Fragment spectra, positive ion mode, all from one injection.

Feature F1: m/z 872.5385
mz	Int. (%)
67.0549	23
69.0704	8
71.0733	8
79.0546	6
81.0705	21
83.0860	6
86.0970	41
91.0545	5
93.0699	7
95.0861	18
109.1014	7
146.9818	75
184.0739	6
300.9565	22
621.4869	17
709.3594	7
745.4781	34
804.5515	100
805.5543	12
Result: Small ions: 86.0970 C5H12N+, 81.0705 C6H9+, 67.0549 C5H7+. tR 581 s. Collision energy 40.

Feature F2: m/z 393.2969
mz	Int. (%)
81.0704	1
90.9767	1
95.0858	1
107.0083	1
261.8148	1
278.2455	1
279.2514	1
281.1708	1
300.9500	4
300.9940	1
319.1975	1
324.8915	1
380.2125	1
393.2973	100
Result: Small ions: 95.0858 C7H11+, 81.0704 C6H9+. tR 581 s. Collision energy 40.

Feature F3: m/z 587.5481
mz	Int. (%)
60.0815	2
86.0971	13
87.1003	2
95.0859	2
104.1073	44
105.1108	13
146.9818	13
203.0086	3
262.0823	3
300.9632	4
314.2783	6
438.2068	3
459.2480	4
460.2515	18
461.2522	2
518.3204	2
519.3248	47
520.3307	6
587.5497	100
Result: Small ions: 104.1073 C5H14NO+, 86.0971 C5H12N+. The spectrum may be mixed. tR 582 s. Collision energy 40.

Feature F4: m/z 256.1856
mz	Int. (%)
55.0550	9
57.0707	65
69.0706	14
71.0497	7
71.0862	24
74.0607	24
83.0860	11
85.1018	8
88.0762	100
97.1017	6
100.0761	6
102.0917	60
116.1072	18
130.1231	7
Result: Small ions: 71.0862 C5H11+, 69.0706 C5H9+, 57.0707 C4H9+. The spectrum may be mixed. tR 581 s. Collision energy 40.

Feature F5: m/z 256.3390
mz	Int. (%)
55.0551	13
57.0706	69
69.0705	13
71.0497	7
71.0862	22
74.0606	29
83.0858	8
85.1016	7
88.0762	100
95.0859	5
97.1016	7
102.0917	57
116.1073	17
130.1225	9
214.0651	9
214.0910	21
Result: Small ions: 55.0551 C4H7+. The spectrum may be mixed. tR 582 s. Collision energy 40.

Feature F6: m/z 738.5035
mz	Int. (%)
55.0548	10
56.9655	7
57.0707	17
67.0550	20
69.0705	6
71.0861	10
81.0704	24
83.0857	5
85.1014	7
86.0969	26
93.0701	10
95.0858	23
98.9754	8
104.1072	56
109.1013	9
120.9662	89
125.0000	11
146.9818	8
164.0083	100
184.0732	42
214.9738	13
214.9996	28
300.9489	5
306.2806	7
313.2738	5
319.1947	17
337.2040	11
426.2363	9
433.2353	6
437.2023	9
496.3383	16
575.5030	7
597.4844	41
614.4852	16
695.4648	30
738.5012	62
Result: Losses from the precursor: C2H8NO4P to 597.4844. Small ions: 104.1072 C5H14NO+, 86.0969 C5H12N+, 81.0704 C6H9+. The spectrum may be mixed. tR 583 s. Collision energy 40.

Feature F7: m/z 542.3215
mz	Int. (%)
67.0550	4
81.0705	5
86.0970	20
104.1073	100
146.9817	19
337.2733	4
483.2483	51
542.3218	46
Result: Losses from the precursor: C3H9N to 483.2483. Likely formula C26H50NO7P ([M+Na]+, ion C26H50NNaO7P+). Class: Glycerophospholipids. Estimated probability 0.97. tR 584 s. Collision energy 40.

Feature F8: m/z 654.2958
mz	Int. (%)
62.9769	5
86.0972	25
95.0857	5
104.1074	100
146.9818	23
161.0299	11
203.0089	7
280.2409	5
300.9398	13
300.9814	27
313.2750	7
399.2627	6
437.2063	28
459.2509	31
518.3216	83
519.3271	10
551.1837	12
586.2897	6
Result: Small ions: 104.1074 C5H14NO+, 95.0857 C7H11+, 86.0972 C5H12N+. tR 580 s. Collision energy 40.

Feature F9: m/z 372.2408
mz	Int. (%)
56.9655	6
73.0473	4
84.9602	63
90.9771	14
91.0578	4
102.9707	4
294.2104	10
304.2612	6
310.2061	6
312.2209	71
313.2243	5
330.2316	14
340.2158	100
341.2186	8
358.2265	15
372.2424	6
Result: Losses from the precursor: CH4O to 340.2158, C2H2O to 330.2316, C2H4O2 to 312.2209. tR 584 s. Collision energy 40.

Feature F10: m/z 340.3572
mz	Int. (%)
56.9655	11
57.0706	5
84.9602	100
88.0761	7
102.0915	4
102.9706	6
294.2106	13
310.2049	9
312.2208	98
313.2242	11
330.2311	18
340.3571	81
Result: Tentative composition C22H46NO+. Much of the strong signal is not assigned to this ion. The spectrum may be mixed. tR 581 s. Collision energy 40.

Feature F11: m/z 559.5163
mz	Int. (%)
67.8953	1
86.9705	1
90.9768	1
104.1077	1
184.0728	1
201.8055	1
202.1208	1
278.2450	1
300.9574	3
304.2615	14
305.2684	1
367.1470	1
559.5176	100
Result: Likely formula C34H68N2O2 ([M+Na]+, ion C34H68N2NaO2+). Estimated probability 0.73. tR 581 s. Collision energy 40.
Candidates for C34H68N2O2 [M+Na]+, with the chance of each: N-[1-(hexadecanoylamino)ethyl]hexadecanamide, CCCCCCCCCCCCCCCC(=O)NC(C)NC(=O)CCCCCCCCCCCCCCC, p=0.48 | other, p=0.52

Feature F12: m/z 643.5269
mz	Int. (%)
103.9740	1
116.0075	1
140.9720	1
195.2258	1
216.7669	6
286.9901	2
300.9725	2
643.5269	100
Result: Likely inorganic or metal-containing ion. Estimated probability 0.65. tR 583 s. Collision energy 40.

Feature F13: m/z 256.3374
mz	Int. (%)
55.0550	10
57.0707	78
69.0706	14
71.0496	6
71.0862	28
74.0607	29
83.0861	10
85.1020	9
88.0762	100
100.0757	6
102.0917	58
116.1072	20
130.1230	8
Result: Small ions: 55.0550 C4H7+. The spectrum may be mixed. tR 581 s. Collision energy 40.

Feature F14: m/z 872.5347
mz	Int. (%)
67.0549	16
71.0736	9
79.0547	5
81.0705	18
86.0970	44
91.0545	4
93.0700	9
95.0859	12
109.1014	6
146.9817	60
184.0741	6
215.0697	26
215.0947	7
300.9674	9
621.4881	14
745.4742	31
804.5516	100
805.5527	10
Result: Small ions: 86.0970 C5H12N+, 81.0705 C6H9+, 67.0549 C5H7+. tR 580 s. Collision energy 40.

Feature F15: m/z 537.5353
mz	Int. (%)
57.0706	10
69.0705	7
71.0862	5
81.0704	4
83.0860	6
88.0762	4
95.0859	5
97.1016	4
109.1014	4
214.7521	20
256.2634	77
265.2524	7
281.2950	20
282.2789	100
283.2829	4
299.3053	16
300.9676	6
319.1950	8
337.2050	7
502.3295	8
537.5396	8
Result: Likely formula C34H68N2O2 ([M+H]+, ion C34H69N2O2+). Estimated probability 0.83. tR 582 s. Collision energy 40.
Candidates for C34H68N2O2 [M+H]+, with the chance of each: N-[2-(hexadecanoylamino)ethyl]hexadecanamide, CCCCCCCCCCCCCCCC(=O)NCCNC(=O)CCCCCCCCCCCCCCC, p=0.21 | 18-(hexadecanoylamino)octadecanamide, CCCCCCCCCCCCCCCC(=O)NCCCCCCCCCCCCCCCCCC(N)=O, p=0.13 | 2-[2-(hexadecanoylamino)ethyl]hexadecanamide, CCCCCCCCCCCCCCCC(=O)NCCC(CCCCCCCCCCCCCC)C(N)=O, p=0.06 | N-[4-(tetradecanoylamino)butyl]hexadecanamide, CCCCCCCCCCCCCCCC(=O)NCCCCNC(=O)CCCCCCCCCCCCC, p=0.03 | other, p=0.57

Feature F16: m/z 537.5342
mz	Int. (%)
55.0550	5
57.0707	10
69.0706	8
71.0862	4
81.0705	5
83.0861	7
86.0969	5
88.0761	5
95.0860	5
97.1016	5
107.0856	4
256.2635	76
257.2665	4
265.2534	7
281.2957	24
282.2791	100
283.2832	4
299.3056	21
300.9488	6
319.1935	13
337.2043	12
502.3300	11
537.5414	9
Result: Tentative composition C34H69N2O2+. Estimated probability 0.68. tR 581 s. Collision energy 40.
Candidates for C34H68N2O2 [M+H]+, with the chance of each: N-[2-(hexadecanoylamino)ethyl]hexadecanamide, CCCCCCCCCCCCCCCC(=O)NCCNC(=O)CCCCCCCCCCCCCCC, p=0.20 | 18-(hexadecanoylamino)octadecanamide, CCCCCCCCCCCCCCCC(=O)NCCCCCCCCCCCCCCCCCC(N)=O, p=0.14 | 2-[2-(hexadecanoylamino)ethyl]hexadecanamide, CCCCCCCCCCCCCCCC(=O)NCCC(CCCCCCCCCCCCCC)C(N)=O, p=0.05 | other, p=0.61

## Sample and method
Species: Triticum aestivum
Acquired on: Thermo Q Exactive HF-X Orbitrap
Material: grain
Extract: 80% methanol
Strain: Zhengmai 7698
Method: positive polarity, C18
Sample: sample source: wheat grains; cultivar: ZM7698
Title: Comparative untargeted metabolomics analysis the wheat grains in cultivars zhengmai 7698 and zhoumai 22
